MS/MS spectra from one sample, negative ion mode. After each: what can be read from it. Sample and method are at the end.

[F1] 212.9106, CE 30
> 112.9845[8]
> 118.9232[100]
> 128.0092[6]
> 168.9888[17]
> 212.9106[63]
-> Likely inorganic or metal-containing ion. RT 18.8 min.

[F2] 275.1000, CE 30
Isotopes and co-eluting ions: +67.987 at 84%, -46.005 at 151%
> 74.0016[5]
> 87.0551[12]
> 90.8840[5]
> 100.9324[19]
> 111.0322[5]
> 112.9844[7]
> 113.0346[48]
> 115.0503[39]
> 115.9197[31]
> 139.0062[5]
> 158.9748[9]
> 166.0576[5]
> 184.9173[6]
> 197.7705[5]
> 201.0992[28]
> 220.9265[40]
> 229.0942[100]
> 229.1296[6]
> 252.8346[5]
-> Ion formula probably C9H15N4O6-. RT 18.8 min.
Peak assignments: 113.0346: C4H5N2O2-; 115.0503: C4H7N2O2-; 201.0992: C7H13N4O3-; 229.0942: C8H13N4O4-

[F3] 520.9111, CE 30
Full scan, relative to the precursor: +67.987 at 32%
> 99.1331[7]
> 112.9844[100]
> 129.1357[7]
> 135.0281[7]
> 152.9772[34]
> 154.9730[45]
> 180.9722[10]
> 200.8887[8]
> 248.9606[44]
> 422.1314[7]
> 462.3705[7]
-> Likely inorganic or metal-containing ion. RT 18.9 min.

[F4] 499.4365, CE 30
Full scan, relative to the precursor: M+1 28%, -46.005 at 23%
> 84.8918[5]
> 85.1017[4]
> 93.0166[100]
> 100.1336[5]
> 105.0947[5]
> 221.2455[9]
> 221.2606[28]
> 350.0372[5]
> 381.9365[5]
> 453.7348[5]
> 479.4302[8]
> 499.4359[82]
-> Ion formula probably C30H59O5-. Another ion of the same compound would help confirm this. Some main peaks are unassigned, so the spectrum may be mixed. RT 18.9 min.

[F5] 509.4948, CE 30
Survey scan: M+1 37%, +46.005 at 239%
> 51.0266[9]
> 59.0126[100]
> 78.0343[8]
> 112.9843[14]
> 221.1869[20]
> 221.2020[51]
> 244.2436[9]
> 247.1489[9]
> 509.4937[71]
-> Ion formula probably C33H65O3-. A better scan would help confirm this. RT 18.9 min.

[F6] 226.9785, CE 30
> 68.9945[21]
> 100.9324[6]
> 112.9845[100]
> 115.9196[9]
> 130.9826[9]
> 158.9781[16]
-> Likely inorganic or metal-containing ion. RT 18.9 min.

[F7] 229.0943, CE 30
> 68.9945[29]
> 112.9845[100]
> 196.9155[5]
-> Ion formula probably C8H13N4O4-. Another ion of the same compound would help confirm this. Some main peaks are unassigned, so the spectrum may be mixed. The spectrum may be mixed. RT 18.8 min.

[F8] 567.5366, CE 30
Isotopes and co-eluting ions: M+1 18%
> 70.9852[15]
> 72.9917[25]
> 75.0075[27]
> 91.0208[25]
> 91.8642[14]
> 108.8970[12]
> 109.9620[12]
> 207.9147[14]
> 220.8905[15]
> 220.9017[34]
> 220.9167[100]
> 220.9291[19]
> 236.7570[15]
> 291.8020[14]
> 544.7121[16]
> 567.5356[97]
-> Likely inorganic or metal-containing ion. RT 18.8 min.

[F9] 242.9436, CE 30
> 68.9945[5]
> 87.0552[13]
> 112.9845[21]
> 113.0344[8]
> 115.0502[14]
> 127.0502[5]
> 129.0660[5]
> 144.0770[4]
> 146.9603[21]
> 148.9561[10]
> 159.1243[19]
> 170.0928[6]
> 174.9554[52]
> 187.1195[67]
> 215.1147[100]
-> Unassigned. The spectrum may be mixed. RT 18.8 min.

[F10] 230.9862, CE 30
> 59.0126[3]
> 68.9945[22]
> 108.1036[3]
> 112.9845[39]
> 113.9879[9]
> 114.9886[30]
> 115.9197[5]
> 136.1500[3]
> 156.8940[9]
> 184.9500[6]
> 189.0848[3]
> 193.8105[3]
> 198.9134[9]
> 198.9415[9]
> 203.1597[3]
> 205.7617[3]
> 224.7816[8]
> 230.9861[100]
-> Likely inorganic or metal-containing ion. RT 18.8 min.

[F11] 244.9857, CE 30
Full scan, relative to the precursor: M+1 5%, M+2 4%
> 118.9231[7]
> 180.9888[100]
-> Candidate ion formulas, none certain: C10H10ClOS2- (score 0.32, explains 60%). RT 18.9 min.

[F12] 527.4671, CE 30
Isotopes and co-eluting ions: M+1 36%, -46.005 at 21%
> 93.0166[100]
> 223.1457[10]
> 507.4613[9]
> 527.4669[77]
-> Ion formula probably C32H63O5-. Another ion of the same compound would help confirm this. Some main peaks are unassigned, so the spectrum may be mixed. RT 18.9 min.

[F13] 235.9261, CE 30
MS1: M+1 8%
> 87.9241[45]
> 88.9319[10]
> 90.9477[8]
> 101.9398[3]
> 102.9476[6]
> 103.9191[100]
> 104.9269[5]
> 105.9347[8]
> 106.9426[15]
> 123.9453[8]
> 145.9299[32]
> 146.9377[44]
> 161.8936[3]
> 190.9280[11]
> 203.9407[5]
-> Likely inorganic or metal-containing ion. RT 18.9 min.

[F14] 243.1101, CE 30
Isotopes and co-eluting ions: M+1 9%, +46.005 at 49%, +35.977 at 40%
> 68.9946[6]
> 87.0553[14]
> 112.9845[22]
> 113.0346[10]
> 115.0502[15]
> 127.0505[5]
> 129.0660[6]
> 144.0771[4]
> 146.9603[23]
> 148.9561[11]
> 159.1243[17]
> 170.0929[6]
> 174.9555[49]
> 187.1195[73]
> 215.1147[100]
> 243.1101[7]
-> Likely magnesium adduct ion: MgC11H15N4O-. RT 18.9 min.

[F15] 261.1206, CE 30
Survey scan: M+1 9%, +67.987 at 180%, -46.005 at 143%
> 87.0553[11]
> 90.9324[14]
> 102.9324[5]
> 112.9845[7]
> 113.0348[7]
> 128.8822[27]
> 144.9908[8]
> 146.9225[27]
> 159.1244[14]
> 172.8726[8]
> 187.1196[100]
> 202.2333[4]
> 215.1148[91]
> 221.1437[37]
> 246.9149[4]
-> Ion formula probably C9H17N4O5-. RT 18.9 min.
Peak assignments: 87.0553: C3H7N2O-; 113.0348: C4H5N2O2-; 159.1244: C6H15N4O-; 187.1196: C7H15N4O2-; 215.1148: C8H15N4O3-

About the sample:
Mass spectrometer: Thermo Q Exactive HF-X Orbitrap
Sample: run type: pooled QC; method: reversed phase C30, polarity switching; material: Blood (plasma); chromatography: Reversed phase; Thermo Accucore C30 (150 x 2.1 mm, 2.6 µm); sample source: Plasma VLDL Fraction; sec fraction: QC Pool
Title: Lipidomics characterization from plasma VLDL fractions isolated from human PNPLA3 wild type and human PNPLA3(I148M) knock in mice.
